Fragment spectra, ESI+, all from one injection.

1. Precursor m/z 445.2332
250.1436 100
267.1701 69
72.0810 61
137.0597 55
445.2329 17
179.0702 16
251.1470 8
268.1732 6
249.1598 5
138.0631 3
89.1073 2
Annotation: [M+H]+ of C24H32N2O6; best candidate, uncertain: JBIR-94, COc1cc(CCC(=O)NCCCCNC(=O)CCc2ccc(O)c(OC)c2)ccc1O. Class: Phenols. Retention time: 3.4 min.
Possible structures for C24H32N2O6 [M+H]+ (probability): JBIR-94, COc1cc(CCC(=O)NCCCCNC(=O)CCc2ccc(O)c(OC)c2)ccc1O: 0.70; other: 0.30

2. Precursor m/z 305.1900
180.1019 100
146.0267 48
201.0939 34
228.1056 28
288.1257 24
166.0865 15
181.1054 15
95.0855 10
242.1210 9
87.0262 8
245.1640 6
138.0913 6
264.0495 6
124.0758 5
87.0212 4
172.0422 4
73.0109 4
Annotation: Small ions: 95.0855 C7H11+. Retention time: 3.3 min.

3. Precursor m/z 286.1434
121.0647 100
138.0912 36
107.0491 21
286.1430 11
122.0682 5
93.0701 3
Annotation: [M+H]+ of C17H19NO3, probably 3-(4-hydroxyphenyl)-N-[2-(4-hydroxyphenyl)ethyl]propanamide, O=C(CCc1ccc(O)cc1)NCCc1ccc(O)cc1. Class: Phenols. Retention time: 3.3 min.
Possible structures for C17H19NO3 [M+H]+ (probability): 3-(4-hydroxyphenyl)-N-[2-(4-hydroxyphenyl)ethyl]propanamide, O=C(CCc1ccc(O)cc1)NCCc1ccc(O)cc1: 0.72; other: 0.28

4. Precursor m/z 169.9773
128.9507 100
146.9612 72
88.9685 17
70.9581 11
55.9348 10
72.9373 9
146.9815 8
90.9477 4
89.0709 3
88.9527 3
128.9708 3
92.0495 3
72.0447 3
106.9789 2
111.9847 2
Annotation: Likely inorganic or metal-containing ion. Retention time: 3.4 min.

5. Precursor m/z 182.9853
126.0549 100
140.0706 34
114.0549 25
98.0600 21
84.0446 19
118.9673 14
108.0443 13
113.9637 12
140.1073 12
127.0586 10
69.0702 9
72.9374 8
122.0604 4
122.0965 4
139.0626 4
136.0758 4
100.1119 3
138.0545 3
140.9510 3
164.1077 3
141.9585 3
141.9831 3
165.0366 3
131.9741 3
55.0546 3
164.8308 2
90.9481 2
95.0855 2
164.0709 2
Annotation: Likely inorganic or metal-containing ion. This scan alone may not settle the call. Retention time: 3.2 min.

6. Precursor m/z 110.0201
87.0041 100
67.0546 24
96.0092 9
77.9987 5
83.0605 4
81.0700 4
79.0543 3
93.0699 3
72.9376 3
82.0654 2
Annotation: Likely magnesium adduct ion: MgC2H4N3O+. This scan alone may not settle the call. Retention time: 3.5 min.

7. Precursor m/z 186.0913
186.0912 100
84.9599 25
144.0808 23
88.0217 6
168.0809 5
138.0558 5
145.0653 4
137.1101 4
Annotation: Ion C12H12NO+, likely [M+H]+ of C12H11NO; structure open. Retention time: 3.3 min.

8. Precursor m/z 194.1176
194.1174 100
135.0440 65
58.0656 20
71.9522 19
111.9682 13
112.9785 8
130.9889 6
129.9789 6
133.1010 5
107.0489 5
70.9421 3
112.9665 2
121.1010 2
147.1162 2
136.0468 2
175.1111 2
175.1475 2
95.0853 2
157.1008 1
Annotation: Ion C11H16NO2+, likely [M]+ of C11H16NO2; structure open. Retention time: 3.3 min.
Possible structures for C11H16NO2 [M]+ (probability): (4-carboxyphenyl)methyl-trimethylazanium, C[N+](C)(C)Cc1ccc(C(=O)O)cc1: 0.48; (3-carboxyphenyl)methyl-trimethylazanium, C[N+](C)(C)Cc1cccc(C(=O)O)c1: 0.03; other: 0.49

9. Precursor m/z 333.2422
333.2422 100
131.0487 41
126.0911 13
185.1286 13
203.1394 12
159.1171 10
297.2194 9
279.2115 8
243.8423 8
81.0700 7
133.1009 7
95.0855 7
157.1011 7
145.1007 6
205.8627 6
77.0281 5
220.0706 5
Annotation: Ion formula probably C21H33O3+. Retention time: 3.5 min.
Possible structures for C21H32O3 [M+H]+ (probability): 21-Hydroxypregnenolone, CC12CCC(O)CC1=CCC1C2CCC2(C)C(C(=O)CO)CCC12: 0.25; 17alpha-hydroxypregnenolone, CC(=O)C1(O)CCC2C3CC=C4CC(O)CCC4(C)C3CCC21C: 0.12; CC1(O)OCC23CCC4C(CC=C5CC(O)CCC54C)C2CCC13: 0.03; other: 0.60

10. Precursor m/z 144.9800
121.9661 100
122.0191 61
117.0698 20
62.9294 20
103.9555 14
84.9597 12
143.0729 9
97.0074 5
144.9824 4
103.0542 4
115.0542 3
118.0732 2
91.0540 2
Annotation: Likely inorganic or metal-containing ion. Retention time: 3.3 min.

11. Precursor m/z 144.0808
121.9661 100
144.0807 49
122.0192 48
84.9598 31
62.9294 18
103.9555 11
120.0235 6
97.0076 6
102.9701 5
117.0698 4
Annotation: Composition C10H10N+; not identified further. Possibly formed in the source. Much of the strong signal is not assigned to this ion. Retention time: 3.3 min.

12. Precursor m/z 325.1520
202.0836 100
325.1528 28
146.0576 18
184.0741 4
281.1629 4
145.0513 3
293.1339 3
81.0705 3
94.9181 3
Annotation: Ion C17H22N2NaO3+, likely [M+Na]+ of C17H22N2O3; structure open. Retention time: 3.5 min.

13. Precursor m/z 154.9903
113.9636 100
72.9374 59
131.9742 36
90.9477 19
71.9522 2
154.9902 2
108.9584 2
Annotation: Likely inorganic or metal-containing ion. Retention time: 3.2 min.

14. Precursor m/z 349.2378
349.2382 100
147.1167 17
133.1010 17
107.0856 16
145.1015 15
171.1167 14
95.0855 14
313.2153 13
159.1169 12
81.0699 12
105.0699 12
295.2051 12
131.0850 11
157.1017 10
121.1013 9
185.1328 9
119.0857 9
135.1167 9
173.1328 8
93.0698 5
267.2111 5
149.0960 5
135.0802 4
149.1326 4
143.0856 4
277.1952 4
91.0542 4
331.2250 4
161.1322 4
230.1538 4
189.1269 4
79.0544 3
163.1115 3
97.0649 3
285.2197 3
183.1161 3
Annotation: [M+H]+ of C21H32O4; probably Alfadolone, CC12CC(=O)C3C(CCC4CC(O)CCC43C)C1CCC2C(=O)CO or a near isomer. Class: Steroids and steroid derivatives. Retention time: 3.5 min.
Possible structures for C21H32O4 [M+H]+ (probability): Alfadolone, CC12CC(=O)C3C(CCC4CC(O)CCC43C)C1CCC2C(=O)CO: 0.33; CC1(O)CCC2C(CCC3C2C(=O)CC2(C)C(C(=O)CO)CCC32)C1: 0.07; CC12CC(=O)C3C(CCC4CC(O)CCC43C)C1CCC2CC(=O)O: 0.07; CC(=O)C1CCC2C3CCC4CC(O)C(O)CC4(C)C3C(=O)CC12C: 0.05; other: 0.48

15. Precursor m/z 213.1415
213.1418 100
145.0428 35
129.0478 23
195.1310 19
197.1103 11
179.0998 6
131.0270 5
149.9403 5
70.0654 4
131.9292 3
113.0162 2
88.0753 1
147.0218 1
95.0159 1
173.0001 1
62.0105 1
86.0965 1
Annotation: Neutral losses: H2O to 195.1310. Small ions: 70.0654 C4H8N+. Retention time: 3.6 min.

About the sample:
Source: Rattus norvegicus
Instrument: Q Exactive
Method: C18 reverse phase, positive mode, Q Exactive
Material: cecum
Setting: site MI
Extract: 50% MeOH
Data set: CMI - SEED - Cecum Metabolomics
